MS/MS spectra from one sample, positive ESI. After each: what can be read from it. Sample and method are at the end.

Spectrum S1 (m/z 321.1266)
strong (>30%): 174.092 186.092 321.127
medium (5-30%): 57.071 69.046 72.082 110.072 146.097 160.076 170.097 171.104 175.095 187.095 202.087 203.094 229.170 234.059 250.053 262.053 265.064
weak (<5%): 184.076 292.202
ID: Low-mass fragments fit 110.072 C5H8N3+, 69.046 C3H5N2+, 57.071 C4H9+. Formula candidates: C16H21N2O3S+ (66% of fragment height). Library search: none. RT 25.7 min.

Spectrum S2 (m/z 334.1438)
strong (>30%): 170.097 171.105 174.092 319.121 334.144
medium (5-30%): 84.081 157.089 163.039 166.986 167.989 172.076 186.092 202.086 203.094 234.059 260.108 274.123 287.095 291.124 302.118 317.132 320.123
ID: Neutral losses: CH4O to 302.118. Main product ions: 260.108 C18H14NO+, 186.092 C12H12NO+, 163.039 C9H7O3+, 84.081 C5H10N+. Best ion formula, uncertain: C21H20NO3+. Confidence 0.82. RT 25.7 min.

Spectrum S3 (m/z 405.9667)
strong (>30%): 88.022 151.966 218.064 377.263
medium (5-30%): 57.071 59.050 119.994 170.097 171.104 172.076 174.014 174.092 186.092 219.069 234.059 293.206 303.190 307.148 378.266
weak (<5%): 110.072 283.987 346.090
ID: Low-mass fragments fit 59.050 C3H7O+, 57.071 C4H9+. No confident formula. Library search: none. RT 25.7 min.

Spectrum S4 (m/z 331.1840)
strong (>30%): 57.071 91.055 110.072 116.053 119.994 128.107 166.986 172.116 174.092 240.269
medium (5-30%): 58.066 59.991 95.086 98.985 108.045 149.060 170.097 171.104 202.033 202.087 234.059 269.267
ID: Low-mass fragments fit 128.107 C7H14NO+, 110.072 C5H8N3+, 91.055 C7H7+. Often a marker: 110.072 (histidine immonium), 91.055 (benzyl or tropylium); isomers are possible. Formula candidates: C19H27N2OS+ (60% of fragment height). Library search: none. RT 25.6 min.

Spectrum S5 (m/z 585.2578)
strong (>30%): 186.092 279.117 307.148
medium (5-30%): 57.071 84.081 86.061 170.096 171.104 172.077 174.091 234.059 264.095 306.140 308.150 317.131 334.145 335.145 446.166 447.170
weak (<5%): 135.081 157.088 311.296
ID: Low-mass fragments fit 86.061 C4H8NO+, 84.081 C5H10N+, 57.071 C4H9+. No confident formula. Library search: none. RT 25.7 min.

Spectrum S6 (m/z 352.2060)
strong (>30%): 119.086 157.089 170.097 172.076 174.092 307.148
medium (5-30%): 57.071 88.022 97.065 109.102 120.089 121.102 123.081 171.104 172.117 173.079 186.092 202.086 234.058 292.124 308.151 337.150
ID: Low-mass fragments fit 123.081 C8H11O+, 119.086 C9H11+, 57.071 C4H9+. Formula candidates: C18H30N3O2S+ (73% of fragment height). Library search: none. RT 25.7 min.

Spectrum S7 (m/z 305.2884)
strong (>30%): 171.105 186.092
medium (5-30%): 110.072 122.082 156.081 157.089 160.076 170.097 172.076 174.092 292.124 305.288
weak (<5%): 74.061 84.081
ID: No confident formula. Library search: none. RT 25.6 min.

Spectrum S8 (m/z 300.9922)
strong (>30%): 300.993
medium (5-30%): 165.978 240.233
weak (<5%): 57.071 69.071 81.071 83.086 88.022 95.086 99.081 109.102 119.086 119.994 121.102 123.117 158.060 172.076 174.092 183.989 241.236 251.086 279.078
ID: Low-mass fragments fit 95.086 C7H11+, 69.071 C5H9+, 57.071 C4H9+. No confident formula. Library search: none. RT 25.7 min.

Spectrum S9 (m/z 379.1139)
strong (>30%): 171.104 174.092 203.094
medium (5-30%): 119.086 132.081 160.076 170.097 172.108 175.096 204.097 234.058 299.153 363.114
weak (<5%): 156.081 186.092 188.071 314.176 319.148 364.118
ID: Low-mass fragments fit 132.081 C9H10N+, 119.086 C9H11+. No confident formula. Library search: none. RT 25.7 min.

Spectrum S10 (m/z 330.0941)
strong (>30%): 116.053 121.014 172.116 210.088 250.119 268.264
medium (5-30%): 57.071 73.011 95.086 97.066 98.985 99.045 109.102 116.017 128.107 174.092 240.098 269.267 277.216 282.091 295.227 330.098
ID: Neutral losses: CH4S to 282.091. Low-mass fragments fit 128.107 C7H14NO+, 95.086 C7H11+, 57.071 C4H9+. No confident formula. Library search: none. RT 25.7 min.

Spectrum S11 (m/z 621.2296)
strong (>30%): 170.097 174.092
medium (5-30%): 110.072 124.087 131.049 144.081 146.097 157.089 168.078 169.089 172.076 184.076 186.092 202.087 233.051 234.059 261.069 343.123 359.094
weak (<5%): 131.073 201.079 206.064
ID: Low-mass fragments fit 146.097 C10H12N+, 124.087 C6H10N3+, 110.072 C5H8N3+. No confident formula. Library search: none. RT 25.6 min.

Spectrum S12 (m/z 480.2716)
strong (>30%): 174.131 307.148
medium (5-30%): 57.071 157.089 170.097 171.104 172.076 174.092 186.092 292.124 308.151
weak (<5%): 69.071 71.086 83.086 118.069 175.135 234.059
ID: Low-mass fragments fit 57.071 C4H9+. No confident formula. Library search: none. RT 25.7 min.

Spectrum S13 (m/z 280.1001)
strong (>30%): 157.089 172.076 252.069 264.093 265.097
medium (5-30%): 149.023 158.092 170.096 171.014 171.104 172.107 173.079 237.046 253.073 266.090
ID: Neutral losses: C2H4 to 252.069. Ion formula C14H18NO3S+; adduct and structure open. Likely class: Naphthalenes. This scan alone may not settle the call. Confidence 0.96. RT 25.7 min.

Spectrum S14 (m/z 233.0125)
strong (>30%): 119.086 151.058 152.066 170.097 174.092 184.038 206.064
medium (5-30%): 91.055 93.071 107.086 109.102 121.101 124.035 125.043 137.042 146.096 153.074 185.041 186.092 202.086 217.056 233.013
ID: Low-mass fragments fit 93.071 C7H9+, 91.055 C7H7+. No confident formula. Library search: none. RT 25.7 min.

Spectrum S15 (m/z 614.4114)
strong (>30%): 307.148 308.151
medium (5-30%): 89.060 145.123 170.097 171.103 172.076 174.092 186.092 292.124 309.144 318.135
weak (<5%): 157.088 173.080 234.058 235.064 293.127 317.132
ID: Low-mass fragments fit 89.060 C4H9O2+. No confident formula. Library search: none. RT 25.7 min.

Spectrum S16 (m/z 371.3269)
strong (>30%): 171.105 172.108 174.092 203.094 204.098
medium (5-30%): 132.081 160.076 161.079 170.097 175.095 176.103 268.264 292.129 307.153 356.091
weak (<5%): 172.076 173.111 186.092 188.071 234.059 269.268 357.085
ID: Low-mass fragments fit 132.081 C9H10N+. No confident formula. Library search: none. RT 25.7 min.

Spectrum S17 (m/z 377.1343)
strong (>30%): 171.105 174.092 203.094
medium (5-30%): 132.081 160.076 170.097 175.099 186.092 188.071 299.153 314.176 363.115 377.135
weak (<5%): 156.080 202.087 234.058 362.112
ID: Low-mass fragments fit 132.081 C9H10N+. Formula candidates: C18H21N2O7+ (79% of fragment height). The first would be C18H20N2O7 as [M+H]+. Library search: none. RT 25.6 min.

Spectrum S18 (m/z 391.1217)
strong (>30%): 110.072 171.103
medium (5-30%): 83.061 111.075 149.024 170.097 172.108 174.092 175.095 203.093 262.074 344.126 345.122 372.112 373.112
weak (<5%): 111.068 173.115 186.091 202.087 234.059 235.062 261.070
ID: Low-mass fragments fit 110.072 C5H8N3+, 83.061 C4H7N2+. Often a marker: 110.072 (histidine immonium); isomers are possible. Formula candidates: C12H19N6O9+ (68% of fragment height). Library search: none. RT 25.7 min.

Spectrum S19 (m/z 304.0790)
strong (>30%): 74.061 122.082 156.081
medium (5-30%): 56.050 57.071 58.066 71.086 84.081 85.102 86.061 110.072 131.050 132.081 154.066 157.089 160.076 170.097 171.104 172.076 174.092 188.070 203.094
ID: Low-mass fragments fit 122.082 C4H12NO3+, 110.072 C5H8N3+, 74.061 C3H8NO+. Often a marker: 110.072 (histidine immonium); isomers are possible. Formula candidates: C11H18N3O3S2+ (80% of fragment height). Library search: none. RT 25.6 min.

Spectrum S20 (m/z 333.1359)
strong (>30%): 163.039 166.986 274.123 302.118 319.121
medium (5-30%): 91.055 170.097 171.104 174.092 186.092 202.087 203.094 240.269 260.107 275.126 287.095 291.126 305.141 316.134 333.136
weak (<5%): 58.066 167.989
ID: Neutral losses: CO to 305.141, C2H6O to 287.095. Low-mass fragments fit 91.055 C7H7+. No confident formula. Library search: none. RT 25.7 min.

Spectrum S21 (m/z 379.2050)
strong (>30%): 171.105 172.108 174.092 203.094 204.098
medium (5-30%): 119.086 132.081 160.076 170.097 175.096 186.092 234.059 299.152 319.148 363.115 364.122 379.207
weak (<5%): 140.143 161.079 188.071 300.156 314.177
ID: Low-mass fragments fit 132.081 C9H10N+, 119.086 C9H11+. Formula candidates: C20H31N2O3S+ (69% of fragment height). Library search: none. RT 25.6 min.

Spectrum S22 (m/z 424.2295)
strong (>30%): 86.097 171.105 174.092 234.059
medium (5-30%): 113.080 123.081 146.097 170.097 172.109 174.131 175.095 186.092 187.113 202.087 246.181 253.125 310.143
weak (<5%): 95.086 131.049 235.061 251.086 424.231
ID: Low-mass fragments fit 146.097 C10H12N+, 123.081 C8H11O+, 86.097 C5H12N+. Often a marker: 86.097 (leucine or isoleucine immonium); isomers are possible. No confident formula. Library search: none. RT 25.7 min.

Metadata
Source given for the study: environmental samples
Sample metadata: material: fracking fluid; method: amino acid targeted analysis
Dataset: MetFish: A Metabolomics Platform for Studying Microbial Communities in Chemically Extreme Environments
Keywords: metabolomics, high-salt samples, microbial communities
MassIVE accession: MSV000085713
